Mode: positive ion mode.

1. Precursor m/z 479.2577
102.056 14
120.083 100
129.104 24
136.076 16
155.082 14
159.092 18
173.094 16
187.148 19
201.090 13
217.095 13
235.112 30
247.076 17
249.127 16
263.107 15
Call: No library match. Tentative formulas, best first: C25H39N2O5S+, score 0.08. Low-mass fragments fit 102.056 C4H8NO2+. Eluted at 3.9 min.

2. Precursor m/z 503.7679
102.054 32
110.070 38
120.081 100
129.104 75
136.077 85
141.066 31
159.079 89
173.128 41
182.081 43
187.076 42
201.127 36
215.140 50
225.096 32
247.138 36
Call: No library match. No formula scored well. Low-mass fragments fit 102.054 C4H8NO2+. Eluted at 4.1 min.

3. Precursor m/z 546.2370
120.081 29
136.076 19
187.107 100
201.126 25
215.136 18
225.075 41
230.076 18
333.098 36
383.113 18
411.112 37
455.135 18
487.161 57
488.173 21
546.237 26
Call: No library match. No formula scored well. Losses from the precursor: C3H9N to 487.161. Eluted at 4.1 min.

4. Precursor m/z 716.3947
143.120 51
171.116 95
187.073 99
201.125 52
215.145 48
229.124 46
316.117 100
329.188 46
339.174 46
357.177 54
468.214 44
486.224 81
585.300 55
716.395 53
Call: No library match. No formula scored well. Low-mass fragments fit 143.120 C7H15N2O+. Eluted at 4.1 min.

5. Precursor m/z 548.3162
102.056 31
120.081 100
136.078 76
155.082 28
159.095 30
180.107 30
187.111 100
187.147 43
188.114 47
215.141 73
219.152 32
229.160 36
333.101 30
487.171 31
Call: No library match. No formula scored well. Low-mass fragments fit 102.056 C4H8NO2+. Eluted at 4.1 min.

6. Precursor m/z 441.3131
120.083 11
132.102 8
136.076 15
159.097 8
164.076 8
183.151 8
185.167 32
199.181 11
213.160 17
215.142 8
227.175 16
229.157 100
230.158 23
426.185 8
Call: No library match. Tentative formulas, best first: C24H45N2O3S+, score 0.12. Eluted at 4.1 min.

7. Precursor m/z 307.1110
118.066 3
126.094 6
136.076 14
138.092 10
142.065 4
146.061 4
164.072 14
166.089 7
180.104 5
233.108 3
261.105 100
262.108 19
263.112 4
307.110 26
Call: Ion C18H15N2O3+, likely [M+H]+ of C18H14N2O3; structure open. Estimated probability 0.85. Eluted at 4.2 min.
Fragment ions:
136.076: C8H10NO+
146.061: C9H8NO+
164.072: C9H10NO2+
261.105: C17H13N2O+ (loss of CH2O2)
307.110: C18H15N2O3+ precursor

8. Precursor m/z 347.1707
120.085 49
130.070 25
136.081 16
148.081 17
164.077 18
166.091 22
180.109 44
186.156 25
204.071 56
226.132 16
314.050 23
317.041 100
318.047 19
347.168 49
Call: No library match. No formula scored well. Eluted at 4.2 min.

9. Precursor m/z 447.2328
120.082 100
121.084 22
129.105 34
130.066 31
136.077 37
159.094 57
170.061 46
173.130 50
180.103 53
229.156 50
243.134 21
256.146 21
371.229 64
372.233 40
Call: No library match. No formula scored well. Eluted at 4.4 min.

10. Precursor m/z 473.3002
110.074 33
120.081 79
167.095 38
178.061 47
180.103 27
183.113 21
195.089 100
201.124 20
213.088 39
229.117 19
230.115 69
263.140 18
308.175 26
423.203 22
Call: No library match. Tentative formulas, best first: C27H41N2O5+, score 0.13. Eluted at 4.4 min.

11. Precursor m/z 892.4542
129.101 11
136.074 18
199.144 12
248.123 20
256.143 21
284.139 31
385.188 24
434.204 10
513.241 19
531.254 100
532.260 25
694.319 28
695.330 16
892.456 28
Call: [M+H]+ of C44H61N9O11; probably CC(C)C(N)C(=O)NC(C(=O)NC(Cc1ccc(O)cc1)C(=O)N1CCCC1C(=O)NC(Cc1c[nH]c2ccccc12)C(=O)NC(C(=O)NC(CCC(N)=O)C(=O)O)C(C)O)C(C)C or a near isomer. Likely class: Polypeptides. Estimated probability 0.75. Eluted at 4.4 min.
Structure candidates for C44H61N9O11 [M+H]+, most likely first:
CC(C)C(N)C(=O)NC(C(=O)NC(Cc1ccc(O)cc1)C(=O)N1CCCC1C(=O)NC(Cc1c[nH]c2ccccc12)C(=O)NC(C(=O)NC(CCC(N)=O)C(=O)O)C(C)O)C(C)C 0.75
none of these 0.25
Fragment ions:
199.144: C10H19N2O2+
892.456: C44H62N9O11+ precursor

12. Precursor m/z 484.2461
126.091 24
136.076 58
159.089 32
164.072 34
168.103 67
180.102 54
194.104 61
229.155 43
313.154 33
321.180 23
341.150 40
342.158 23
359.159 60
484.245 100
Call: Ion formula probably C26H34N3O6+. A better scan would help confirm this. Estimated probability 0.86. Eluted at 4.5 min.
Fragment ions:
126.091: C7H12NO+
136.076: C8H10NO+
164.072: C9H10NO2+
168.103: C9H14NO2+
180.102: C10H14NO2+
194.104: C7H16NO5+
229.155: C11H21N2O3+
313.154: C18H21N2O3+
321.180: C17H25N2O4+
359.159: C19H23N2O5+

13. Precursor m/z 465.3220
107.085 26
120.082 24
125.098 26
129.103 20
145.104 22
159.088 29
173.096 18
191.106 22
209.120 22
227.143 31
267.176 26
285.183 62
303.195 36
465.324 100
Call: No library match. No formula scored well. Eluted at 4.5 min.

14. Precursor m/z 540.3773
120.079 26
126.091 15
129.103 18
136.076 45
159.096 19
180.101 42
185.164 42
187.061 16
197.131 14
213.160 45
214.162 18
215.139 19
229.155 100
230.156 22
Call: Ion formula probably C27H50N5O6+. The call may need more than this one scan. Estimated probability 0.56. Eluted at 4.6 min.
Structure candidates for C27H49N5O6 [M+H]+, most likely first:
CCCCCCCCCCCC(=O)NC(CC(N)=O)C(=O)NC(CCC(N)=O)C(=O)NC(C=O)CC(C)C 0.30
none of these 0.70
Fragment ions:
126.091: C7H12NO+
129.103: C6H13N2O+
136.076: C8H10NO+
180.101: C10H14NO2+
185.164: C10H21N2O+
197.131: C15H17+
213.160: C11H21N2O2+
215.139: C10H19N2O3+
229.155: C11H21N2O3+

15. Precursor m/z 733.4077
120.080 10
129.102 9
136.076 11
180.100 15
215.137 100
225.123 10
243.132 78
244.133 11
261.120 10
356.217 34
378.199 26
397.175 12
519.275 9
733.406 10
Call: Ion C36H57N6O10+, likely [M+H]+ of C36H56N6O10; structure open. Estimated probability 0.85. Eluted at 4.6 min.
Fragment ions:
129.102: C6H13N2O+
136.076: C8H10NO+
225.123: C11H17N2O3+
261.120: C9H17N4O5+
733.406: C36H57N6O10+ precursor

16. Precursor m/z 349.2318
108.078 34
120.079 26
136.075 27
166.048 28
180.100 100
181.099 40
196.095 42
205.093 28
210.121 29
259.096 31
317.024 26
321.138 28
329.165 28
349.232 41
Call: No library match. Tentative formulas, best first: C16H33N2O6+, score 0.11. Eluted at 4.6 min.

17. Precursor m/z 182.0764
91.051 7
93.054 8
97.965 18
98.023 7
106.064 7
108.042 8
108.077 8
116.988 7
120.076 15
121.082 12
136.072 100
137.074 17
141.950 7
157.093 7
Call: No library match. No formula scored well. Losses from the precursor: CH2O2 to 136.072. Low-mass fragments fit 93.054 C3H9O3+. Eluted at 4.7 min.

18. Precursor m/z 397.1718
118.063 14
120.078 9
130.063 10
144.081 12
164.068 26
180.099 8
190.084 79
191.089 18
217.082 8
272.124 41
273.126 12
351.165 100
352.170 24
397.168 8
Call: Composition C22H25N2O5+; not identified further. Eluted at 4.7 min.

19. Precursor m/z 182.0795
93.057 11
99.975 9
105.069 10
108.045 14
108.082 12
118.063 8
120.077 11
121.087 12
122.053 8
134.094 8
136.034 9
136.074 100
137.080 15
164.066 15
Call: Composition C9H12NO3+; not identified further. A better scan would help confirm this. Eluted at 4.7 min.

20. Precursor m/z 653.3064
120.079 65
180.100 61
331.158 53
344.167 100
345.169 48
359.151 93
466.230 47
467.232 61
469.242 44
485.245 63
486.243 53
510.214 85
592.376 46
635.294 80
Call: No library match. Tentative formulas, best first: C35H45N2O10+, score 0.17. Losses from the precursor: H2O to 635.294. Eluted at 4.8 min.

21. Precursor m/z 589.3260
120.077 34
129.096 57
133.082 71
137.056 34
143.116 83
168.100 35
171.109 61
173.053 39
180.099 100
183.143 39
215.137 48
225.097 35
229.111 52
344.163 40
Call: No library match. No formula scored well. Eluted at 4.8 min.

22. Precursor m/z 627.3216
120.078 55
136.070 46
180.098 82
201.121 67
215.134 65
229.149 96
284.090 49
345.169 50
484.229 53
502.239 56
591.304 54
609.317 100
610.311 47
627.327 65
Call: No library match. No formula scored well. Losses from the precursor: H2O to 609.317, 2 H2O to 591.304. Eluted at 4.8 min.

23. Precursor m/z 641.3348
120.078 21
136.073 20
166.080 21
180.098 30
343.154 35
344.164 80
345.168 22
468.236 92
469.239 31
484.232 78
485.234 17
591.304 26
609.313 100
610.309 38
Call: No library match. No formula scored well. Losses from the precursor: CH4O to 609.313. Eluted at 4.8 min.

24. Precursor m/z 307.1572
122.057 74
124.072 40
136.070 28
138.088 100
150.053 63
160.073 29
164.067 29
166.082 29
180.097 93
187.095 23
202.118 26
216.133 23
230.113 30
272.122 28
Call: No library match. No formula scored well. Losses from the precursor: H2O + NH3 to 272.122. Eluted at 4.9 min.

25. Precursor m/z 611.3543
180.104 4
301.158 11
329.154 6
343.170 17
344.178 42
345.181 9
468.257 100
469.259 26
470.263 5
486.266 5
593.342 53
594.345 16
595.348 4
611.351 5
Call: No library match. Tentative formulas, best first: C31H51N2O10+, score 0.29. Losses from the precursor: H2O to 593.342. Eluted at 5.1 min.

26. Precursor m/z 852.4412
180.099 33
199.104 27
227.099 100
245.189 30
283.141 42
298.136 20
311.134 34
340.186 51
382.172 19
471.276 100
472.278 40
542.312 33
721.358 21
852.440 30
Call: Ion formula probably C43H62N7O11+. Estimated probability 0.69. Eluted at 5.2 min.
Fragment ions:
199.104: C4H15N4O5+
227.099: C5H15N4O6+
245.189: C17H25O+

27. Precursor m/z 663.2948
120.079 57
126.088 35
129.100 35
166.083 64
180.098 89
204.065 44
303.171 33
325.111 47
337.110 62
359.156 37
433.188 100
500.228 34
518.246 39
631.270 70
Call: Ion formula probably C35H43N4O9+. A better scan would help confirm this. Estimated probability 0.71. Eluted at 5.2 min.
Structure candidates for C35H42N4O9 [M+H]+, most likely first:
COC(=O)C1C(=O)c2c([nH]c(Cc3[nH]c(C=O)c(C)c3CCO)c2C)C1c1[nH]c(CC2NC(=O)C(CCO)=C2C)c(C)c1CCC(=O)O (in silico) 0.14
none of these 0.86
Fragment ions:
166.083: C4H12N3O4+
180.098: C5H14N3O4+
204.065: C11H10NO3+

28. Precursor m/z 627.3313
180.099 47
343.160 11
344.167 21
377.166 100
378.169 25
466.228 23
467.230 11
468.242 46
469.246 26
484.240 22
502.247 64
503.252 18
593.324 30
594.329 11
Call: Ion formula probably C33H47N4O8+. A better scan would help confirm this. Estimated probability 0.71. Eluted at 5.2 min.
Fragment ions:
180.099: C5H14N3O4+
468.242: C27H34NO6+
484.240: C26H34N3O6+
502.247: C27H36NO8+

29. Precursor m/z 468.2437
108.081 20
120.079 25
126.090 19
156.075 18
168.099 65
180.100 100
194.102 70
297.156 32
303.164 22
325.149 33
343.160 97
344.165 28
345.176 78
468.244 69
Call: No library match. No formula scored well. Eluted at 5.2 min.

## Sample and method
Organism or sample type: Homo sapiens
Mass spectrometer: maXis
Study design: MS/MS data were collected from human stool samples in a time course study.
Method: maXis instrument, MS/MS
Material: stool
Project: Human Stool Study from Human Stool
